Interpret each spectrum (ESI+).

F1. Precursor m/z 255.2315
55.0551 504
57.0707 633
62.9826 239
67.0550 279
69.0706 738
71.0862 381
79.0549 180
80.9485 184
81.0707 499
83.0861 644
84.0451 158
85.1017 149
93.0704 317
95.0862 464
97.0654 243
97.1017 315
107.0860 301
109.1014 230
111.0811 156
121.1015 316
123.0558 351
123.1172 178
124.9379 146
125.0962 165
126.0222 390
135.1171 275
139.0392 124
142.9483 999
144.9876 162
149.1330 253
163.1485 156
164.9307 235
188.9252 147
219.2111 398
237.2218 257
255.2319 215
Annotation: The ion is C16H31O2+. Class: Fatty Acyls. Estimated probability 1.00. Retention time: 0.4 min.
Annotated peaks: 55.0551 C4H7+ | 57.0707 C4H9+ | 67.0550 C5H7+ | 69.0706 C5H9+ | 71.0862 C5H11+ | 79.0549 C6H7+ | 81.0707 C6H9+ | 83.0861 C6H11+ | 85.1017 C6H13+ | 93.0704 C7H9+ | 95.0862 C7H11+ | 97.0654 C6H9O+ | 97.1017 C7H13+ | 107.0860 C8H11+ | 109.1014 C8H13+ | 111.0811 C7H11O+ | 121.1015 C9H13+ | 123.1172 C9H15+ | 125.0962 C8H13O+ | 135.1171 C10H15+ | 219.2111 C16H27+ | 237.2218 C16H29O+ | 255.2319 C16H31O2+ precursor

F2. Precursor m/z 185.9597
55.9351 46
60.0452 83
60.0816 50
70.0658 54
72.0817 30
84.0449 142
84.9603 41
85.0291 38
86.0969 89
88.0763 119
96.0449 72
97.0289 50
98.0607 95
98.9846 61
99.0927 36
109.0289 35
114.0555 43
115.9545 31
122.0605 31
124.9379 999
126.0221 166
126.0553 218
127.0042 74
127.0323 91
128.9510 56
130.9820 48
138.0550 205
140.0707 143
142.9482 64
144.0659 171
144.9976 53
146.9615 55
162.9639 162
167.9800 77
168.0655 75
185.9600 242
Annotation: No annotation. Retention time: 0.4 min.

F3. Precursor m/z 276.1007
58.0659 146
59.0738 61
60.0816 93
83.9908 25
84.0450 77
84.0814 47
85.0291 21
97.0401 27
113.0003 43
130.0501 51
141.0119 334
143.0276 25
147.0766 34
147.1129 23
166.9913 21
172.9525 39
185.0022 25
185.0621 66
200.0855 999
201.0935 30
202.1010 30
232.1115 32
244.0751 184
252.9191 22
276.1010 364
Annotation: Tentative formulas, best first: C10H18N3O4S+ (score 0.61, explains 90%). If right, neutral C10H17N3O4S, [M+H]+. Assuming C10H18N3O4S+: fragment formulas: 244.0751 C9H14N3O3S+, 200.0855 C8H14N3OS+, 141.0119 C5H5N2OS+, 130.0501 C5H8NO3+, 84.0814 C5H10N+, 84.0450 C4H6NO+, 60.0816 C3H10N+, 58.0659 C3H8N+. Mass differences fit CH4O to 244.0751. Retention time: 0.4 min.

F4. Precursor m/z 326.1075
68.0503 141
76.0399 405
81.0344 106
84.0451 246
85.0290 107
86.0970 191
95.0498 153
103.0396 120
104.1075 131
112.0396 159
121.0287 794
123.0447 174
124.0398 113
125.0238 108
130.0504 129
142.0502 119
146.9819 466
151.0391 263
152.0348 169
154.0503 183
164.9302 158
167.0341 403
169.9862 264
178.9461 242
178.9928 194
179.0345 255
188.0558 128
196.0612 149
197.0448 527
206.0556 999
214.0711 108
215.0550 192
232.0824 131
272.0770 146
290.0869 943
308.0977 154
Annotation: Tentatively N-Glycolylneuraminic acid, O=C(CO)NC1C(O)CC(O)(C(=O)O)OC1C(O)C(O)CO (C11H19NO10, [M+H]+). Class: Organooxygen compounds. Estimated probability 0.60. Retention time: 0.4 min.
Candidates for C11H19NO10 [M+H]+, with the chance of each: N-Glycolylneuraminic acid, O=C(CO)NC1C(O)CC(O)(C(=O)O)OC1C(O)C(O)CO 60% | O=C(CO)NC1(O)C(O)CC(C(=O)O)OC1C(O)C(O)CO 7% | NC1C(O)CC(OC(=O)CO)(C(=O)O)OC1C(O)C(O)CO 5% | O=C(CO)NC(C(O)CC(=O)C(=O)O)C(O)C(O)C(O)CO 5% | O=C(CO)NC1C(O)CC(O)(C(=O)O)OC(C(O)CO)C1O 5% | not listed 18%
Annotated peaks: 68.0503 C4H6N+ | 76.0399 C2H6NO2+ | 81.0344 C5H5O+ | 84.0451 C4H6NO+ | 85.0290 C4H5O2+ | 86.0970 C5H12N+ | 95.0498 C6H7O+ | 103.0396 C4H7O3+ | 104.1075 C5H14NO+ | 112.0396 C5H6NO2+ | 121.0287 C7H5O2+ | 123.0447 C7H7O2+ | 124.0398 C6H6NO2+ | 125.0238 C6H5O3+ | 130.0504 C5H8NO3+ | 142.0502 C6H8NO3+ | 151.0391 C8H7O3+ | 152.0348 C7H6NO3+ | 154.0503 C7H8NO3+ | 167.0341 C8H7O4+ | 179.0345 C9H7O4+ | 188.0558 C7H10NO5+ | 196.0612 C9H10NO4+ | 197.0448 C9H9O5+ | 214.0711 C9H12NO5+ | 215.0550 C9H11O6+ | 232.0824 C9H14NO6+ | 272.0770 C11H14NO7+ | 308.0977 C11H18NO9+

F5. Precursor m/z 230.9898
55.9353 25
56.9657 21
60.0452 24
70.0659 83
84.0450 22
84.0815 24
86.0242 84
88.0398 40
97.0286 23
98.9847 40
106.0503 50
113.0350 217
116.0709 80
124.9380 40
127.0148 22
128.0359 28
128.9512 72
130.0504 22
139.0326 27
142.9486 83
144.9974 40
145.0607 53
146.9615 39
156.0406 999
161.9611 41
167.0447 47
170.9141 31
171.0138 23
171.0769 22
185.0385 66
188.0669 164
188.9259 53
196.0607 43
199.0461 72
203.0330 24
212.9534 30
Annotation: Tentative composition C6H8KO7+. Another ion of the same compound would help confirm this. Much of the strong signal is not assigned to this ion. Retention time: 0.4 min.

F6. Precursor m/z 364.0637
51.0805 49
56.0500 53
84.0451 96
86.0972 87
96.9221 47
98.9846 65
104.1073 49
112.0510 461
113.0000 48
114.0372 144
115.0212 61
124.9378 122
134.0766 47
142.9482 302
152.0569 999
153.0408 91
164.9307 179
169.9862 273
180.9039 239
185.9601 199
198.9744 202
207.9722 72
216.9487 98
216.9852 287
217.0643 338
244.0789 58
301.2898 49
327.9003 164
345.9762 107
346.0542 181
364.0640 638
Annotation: The ion is C11H19KNO10+. Another ion of the same compound would help confirm this. Retention time: 0.4 min.

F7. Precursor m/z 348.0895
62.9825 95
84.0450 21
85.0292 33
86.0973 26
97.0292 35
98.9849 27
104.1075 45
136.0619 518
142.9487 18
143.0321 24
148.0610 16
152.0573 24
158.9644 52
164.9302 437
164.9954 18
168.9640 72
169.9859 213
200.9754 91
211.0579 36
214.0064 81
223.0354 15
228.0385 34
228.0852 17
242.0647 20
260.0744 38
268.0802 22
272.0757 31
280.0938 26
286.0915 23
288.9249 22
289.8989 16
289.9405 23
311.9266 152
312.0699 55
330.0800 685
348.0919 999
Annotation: Likely N-Glycolylneuraminic acid, O=C(CO)NC1C(O)CC(O)(C(=O)O)OC1C(O)C(O)CO (C11H19NO10, [M+Na]+). Class: Organooxygen compounds. Estimated probability 0.82. Retention time: 0.4 min.
Candidates for C11H19NO10 [M+Na]+, with the chance of each: N-Glycolylneuraminic acid, O=C(CO)NC1C(O)CC(O)(C(=O)O)OC1C(O)C(O)CO 82% | not listed 18%
Annotated peaks: 85.0292 C4H5O2+ | 97.0292 C5H5O2+ | 104.1075 C5H14NO+ | 136.0619 C4H10NO4+ | 211.0579 C8H12NaO5+ | 260.0744 C8H15NNaO7+ | 272.0757 C9H15NNaO7+ | 330.0800 C11H17NNaO9+ | 348.0919 C11H19NNaO10+ precursor

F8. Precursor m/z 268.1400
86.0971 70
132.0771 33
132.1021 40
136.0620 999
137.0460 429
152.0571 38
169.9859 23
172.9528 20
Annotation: C11H18N5O3+; most likely C11H17N5O3 as [M+H]+. No structure assigned. This scan alone may not settle the call. Estimated probability 0.83. Retention time: 0.4 min.
Annotated peaks: 86.0971 C5H12N+ | 132.1021 C6H14NO2+ | 136.0620 C5H6N5+ | 137.0460 C5H5N4O+

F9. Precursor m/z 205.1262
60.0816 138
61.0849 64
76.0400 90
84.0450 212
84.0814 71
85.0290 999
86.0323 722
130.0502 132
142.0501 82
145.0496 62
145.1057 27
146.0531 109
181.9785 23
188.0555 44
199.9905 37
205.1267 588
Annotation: The ion is C9H18NO4+. What was isolated is the M+1 isotope of that ion. Estimated probability 0.91. Retention time: 0.4 min.

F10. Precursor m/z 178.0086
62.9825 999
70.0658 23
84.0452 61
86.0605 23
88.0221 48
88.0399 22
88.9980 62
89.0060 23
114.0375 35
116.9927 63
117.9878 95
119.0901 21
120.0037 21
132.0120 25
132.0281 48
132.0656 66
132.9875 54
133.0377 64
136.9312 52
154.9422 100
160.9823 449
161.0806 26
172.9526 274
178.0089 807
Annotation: Likely inorganic or metal-containing ion. This scan alone may not settle the call. Estimated probability 0.78. Retention time: 0.4 min.

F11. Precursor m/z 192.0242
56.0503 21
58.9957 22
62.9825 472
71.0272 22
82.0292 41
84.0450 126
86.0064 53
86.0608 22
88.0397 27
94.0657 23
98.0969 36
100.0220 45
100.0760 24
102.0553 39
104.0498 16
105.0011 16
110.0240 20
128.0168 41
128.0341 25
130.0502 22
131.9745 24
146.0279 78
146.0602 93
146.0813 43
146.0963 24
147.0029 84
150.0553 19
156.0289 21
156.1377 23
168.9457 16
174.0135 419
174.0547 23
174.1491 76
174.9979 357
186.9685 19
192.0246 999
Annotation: Mass differences fit NH3 to 174.9979, CH3NO to 147.0029, C5H7NO3 to 62.9825. Retention time: 0.4 min.

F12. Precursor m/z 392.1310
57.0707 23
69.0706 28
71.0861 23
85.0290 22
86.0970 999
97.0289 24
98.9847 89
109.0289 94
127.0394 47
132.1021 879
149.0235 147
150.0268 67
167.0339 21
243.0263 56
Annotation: Tentative formulas, best first: C17H23NNaO8+ (score 0.19, explains 88%). Small ions: 109.0289 C6H5O2+, 86.0970 C5H12N+. Commonly read as 86.0970 (leucine or isoleucine immonium), though other structures fit. Retention time: 0.4 min.

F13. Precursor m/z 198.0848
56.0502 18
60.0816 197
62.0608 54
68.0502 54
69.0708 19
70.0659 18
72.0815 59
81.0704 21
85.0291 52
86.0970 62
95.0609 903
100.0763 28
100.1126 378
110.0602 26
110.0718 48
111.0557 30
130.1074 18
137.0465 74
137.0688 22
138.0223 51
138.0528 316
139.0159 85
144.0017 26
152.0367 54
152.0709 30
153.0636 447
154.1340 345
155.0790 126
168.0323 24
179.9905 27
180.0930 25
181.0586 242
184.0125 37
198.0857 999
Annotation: Likely Citrulline, NC(=O)NCCCC(N)C(=O)O (C6H13N3O3, [M+Na]+). Class: Carboxylic acids and derivatives. Estimated probability 0.84. Retention time: 0.4 min.
Candidates for C6H13N3O3 [M+Na]+, with the chance of each: Citrulline, NC(=O)NCCCC(N)C(=O)O 84% | not listed 16%
Annotated peaks: 60.0816 C3H10N+ | 62.0608 C2H8NO+ | 68.0502 C4H6N+ | 72.0815 C4H10N+ | 85.0291 C4H5O2+ | 86.0970 C5H12N+ | 95.0609 C5H7N2+ | 110.0718 C5H8N3+ | 138.0528 C5H9NNaO2+ | 153.0636 C5H10N2NaO2+ | 155.0790 C5H12N2NaO2+ | 181.0586 C6H10N2NaO3+ | 198.0857 C6H13N3NaO3+ precursor

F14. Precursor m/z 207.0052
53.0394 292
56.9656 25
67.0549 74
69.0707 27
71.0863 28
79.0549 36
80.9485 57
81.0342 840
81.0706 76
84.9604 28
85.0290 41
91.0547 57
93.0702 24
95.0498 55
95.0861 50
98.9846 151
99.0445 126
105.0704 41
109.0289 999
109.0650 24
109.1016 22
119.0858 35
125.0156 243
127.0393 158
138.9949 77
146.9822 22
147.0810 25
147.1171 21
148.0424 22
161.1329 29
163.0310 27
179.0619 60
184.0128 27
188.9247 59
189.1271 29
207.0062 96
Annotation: Tentative composition C6H8O6P+. Another ion of the same compound would help confirm this. Estimated probability 0.68. Retention time: 0.4 min.
Annotated peaks: 53.0394 C4H5+ | 67.0549 C5H7+ | 81.0342 C5H5O+ | 85.0290 C4H5O2+ | 95.0498 C6H7O+ | 98.9846 H4O4P+ | 99.0445 C5H7O2+ | 109.0289 C6H5O2+ | 127.0393 C6H7O3+ | 207.0062 C6H8O6P+ precursor

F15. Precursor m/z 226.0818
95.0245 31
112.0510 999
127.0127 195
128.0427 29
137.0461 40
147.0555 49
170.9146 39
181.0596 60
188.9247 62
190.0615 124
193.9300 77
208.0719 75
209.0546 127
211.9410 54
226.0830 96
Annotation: Tentative composition C9H12N3O4+. Estimated probability 0.55. Retention time: 0.4 min.
Candidates for C9H11N3O4 [M+H]+, with the chance of each: N=c1ccn2c(n1)OC1C(CO)C(O)OC12 7% | Ancitabine, N=c1ccn2c(n1)OC1C(O)C(CO)OC12 6% | 3'-deoxy-3',4'-didehydro-cytidine, Nc1ccn(C2OC(CO)=CC2O)c(=O)n1 5% | N=c1ccn2c(n1)OCC1C(O)C(O)OC12 5% | not listed 77%
Annotated peaks: 112.0510 C4H6N3O+ | 147.0555 C8H7N2O+ | 190.0615 C9H8N3O2+ | 208.0719 C9H10N3O3+ | 226.0830 C9H12N3O4+ precursor

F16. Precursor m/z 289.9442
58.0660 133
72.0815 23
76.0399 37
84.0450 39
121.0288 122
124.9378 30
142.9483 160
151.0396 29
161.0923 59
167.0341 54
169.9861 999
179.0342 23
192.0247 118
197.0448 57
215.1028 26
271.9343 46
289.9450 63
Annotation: Small ions: 58.0660 C3H8N+. Retention time: 0.4 min.

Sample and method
Sample origin: Mus musculus
Mass spectrometer: Q Exactive Plus
Preparation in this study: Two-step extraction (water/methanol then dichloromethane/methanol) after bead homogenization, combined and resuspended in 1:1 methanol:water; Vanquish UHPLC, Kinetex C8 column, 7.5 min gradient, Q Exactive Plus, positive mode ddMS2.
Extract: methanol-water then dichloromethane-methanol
Latitude and longitude as deposited: 35.19 N, 97.44 W
Method: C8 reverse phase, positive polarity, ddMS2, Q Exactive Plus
Treatment: influenza A virus infection
Health: influenza
Material: lung tissue
Title: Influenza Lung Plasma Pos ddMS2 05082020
